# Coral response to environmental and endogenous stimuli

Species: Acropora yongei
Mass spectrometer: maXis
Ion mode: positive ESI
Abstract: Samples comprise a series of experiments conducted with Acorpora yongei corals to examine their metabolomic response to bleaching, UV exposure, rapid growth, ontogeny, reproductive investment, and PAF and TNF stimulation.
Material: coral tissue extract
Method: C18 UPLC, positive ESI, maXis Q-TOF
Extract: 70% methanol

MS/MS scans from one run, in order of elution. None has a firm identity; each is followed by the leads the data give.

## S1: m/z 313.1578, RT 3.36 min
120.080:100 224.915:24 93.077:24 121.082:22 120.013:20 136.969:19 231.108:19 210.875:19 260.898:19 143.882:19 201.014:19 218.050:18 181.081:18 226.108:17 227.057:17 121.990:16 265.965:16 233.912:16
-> Tentative composition C18H21N2O3+. This scan alone may not settle the call. Much of the strong signal is not assigned to this ion.

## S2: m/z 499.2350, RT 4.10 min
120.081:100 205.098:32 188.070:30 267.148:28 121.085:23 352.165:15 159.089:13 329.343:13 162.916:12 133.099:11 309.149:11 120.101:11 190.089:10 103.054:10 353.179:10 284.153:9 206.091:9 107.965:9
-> Likely formula C29H30N4O4 ([M+H]+, ion C29H31N4O4+).
Possible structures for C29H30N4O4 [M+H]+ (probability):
NC(Cc1ccccc1)C(=O)NC(Cc1ccccc1)C(=O)NC(Cc1c[nH]c2ccccc12)C(=O)O 30%
NC(Cc1ccccc1)C(=O)NC(Cc1c[nH]c2ccccc12)C(=O)NC(Cc1ccccc1)C(=O)O 8%
NC(Cc1ccccc1)C(=O)NC(Cc1ccccc1)NC(=O)C(Cc1c[nH]c2ccccc12)C(=O)O 4%
none of these 58%
Peak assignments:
353.179 = C23H21N4+
352.165 = C20H22N3O3+
309.149 = C20H21O3+
206.091 = C10H12N3O2+
205.098 = C11H13N2O2+
188.070 = C11H10NO2+
159.089 = C5H11N4O2+
133.099 = C5H13N2O2+
120.101 = C5H14NO2+
120.081 = C8H10N+
103.054 = C8H7+

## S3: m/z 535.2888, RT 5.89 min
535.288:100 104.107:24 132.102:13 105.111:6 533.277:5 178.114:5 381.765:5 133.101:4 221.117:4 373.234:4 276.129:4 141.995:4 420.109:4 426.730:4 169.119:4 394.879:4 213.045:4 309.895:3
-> Tentative composition C27H44NaO9+. Another ion of the same compound would help confirm this.

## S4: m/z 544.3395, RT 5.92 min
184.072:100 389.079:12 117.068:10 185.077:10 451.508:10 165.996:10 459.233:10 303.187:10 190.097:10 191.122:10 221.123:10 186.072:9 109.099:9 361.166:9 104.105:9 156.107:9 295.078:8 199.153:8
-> Likely formula C28H50NO7P ([M+H]+, ion C28H51NO7P+).
Peak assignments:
184.072 = C5H15NO4P+
117.068 = C9H9+
109.099 = C8H13+

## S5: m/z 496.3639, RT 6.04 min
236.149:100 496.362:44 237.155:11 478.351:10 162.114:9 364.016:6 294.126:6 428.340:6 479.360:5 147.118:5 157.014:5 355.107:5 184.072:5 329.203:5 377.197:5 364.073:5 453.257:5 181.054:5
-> Tentative composition C28H50NO6+.
Peak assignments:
496.362 = C28H50NO6+ (precursor)
478.351 = C28H48NO5+ (loss of H2O)
428.340 = C24H46NO5+ (loss of C4H4O)
236.149 = C10H22NO5+
157.014 = C6H5O5+
147.118 = C11H15+

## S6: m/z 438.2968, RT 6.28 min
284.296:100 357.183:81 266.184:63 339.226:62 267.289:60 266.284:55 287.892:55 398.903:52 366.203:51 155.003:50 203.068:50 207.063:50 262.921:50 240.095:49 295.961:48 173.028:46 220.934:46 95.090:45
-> Tentative composition C21H45NO6P+. This scan alone may not settle the call.

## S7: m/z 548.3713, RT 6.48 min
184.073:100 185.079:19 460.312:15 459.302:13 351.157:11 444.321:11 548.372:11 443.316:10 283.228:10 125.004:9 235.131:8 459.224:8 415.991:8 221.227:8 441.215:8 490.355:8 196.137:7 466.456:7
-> Tentatively the lipid LPC 20:2 (C28H54NO7P, [M+H]+).
Peak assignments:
548.372 = C28H55NO7P+ (precursor)
459.302 = C28H44O3P+ (loss of H11NO4)
444.321 = C24H47NO4P+
351.157 = C15H28O7P+
283.228 = C17H31O3+
235.131 = C14H19O3+
221.227 = C16H29+
184.073 = C5H15NO4P+

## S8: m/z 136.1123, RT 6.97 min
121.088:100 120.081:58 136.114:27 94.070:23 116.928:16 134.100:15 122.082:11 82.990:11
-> Ion formula C9H14N+; adduct and structure open. Class: Pyridines and derivatives. This scan alone may not settle the call.
Peak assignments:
120.081 = C8H10N+ (loss of CH4)

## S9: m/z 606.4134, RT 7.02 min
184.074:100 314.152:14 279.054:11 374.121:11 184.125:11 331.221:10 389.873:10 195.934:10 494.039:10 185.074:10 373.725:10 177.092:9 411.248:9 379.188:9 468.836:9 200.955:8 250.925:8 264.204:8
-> Probably PC 23:1, C31H60NO8P, as [M+H]+.
Peak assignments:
411.248 = C19H40O7P+
379.188 = C17H32O7P+
177.092 = C11H13O2+

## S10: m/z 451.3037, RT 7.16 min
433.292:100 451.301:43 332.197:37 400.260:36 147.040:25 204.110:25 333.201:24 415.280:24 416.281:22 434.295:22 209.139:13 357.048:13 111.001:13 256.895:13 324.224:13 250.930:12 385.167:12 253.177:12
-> Tentative composition C24H44NaO6+. This scan alone may not settle the call.
Peak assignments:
451.301 = C24H44NaO6+ (precursor)
433.292 = C24H42NaO5+ (loss of H2O)
333.201 = C18H30NaO4+
209.139 = C9H21O5+
147.040 = C7H8NaO2+

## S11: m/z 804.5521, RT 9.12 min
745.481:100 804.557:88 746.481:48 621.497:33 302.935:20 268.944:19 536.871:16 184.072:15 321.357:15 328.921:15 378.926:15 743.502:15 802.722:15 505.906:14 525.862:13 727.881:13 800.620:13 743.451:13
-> Ion formula C44H80NNaO8P+; adduct and structure open. Another ion of the same compound would help confirm this.

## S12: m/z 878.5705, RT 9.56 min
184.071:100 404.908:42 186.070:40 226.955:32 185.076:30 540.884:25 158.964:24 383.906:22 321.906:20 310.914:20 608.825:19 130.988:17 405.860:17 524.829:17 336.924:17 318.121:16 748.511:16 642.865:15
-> Tentative composition C52H81NO8P+. This scan alone may not settle the call. Much of the strong signal is not assigned to this ion.

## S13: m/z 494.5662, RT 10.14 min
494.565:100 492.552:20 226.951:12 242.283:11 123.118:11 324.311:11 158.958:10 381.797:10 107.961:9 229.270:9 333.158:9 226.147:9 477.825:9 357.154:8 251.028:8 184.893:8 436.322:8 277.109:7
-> Tentative composition C34H72N+.

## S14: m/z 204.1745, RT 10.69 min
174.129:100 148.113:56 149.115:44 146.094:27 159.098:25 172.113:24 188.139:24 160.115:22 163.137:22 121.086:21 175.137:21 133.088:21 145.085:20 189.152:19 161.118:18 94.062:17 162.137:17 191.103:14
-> Ion formula C14H22N+; adduct and structure open. Much of the strong signal is not assigned to this ion.
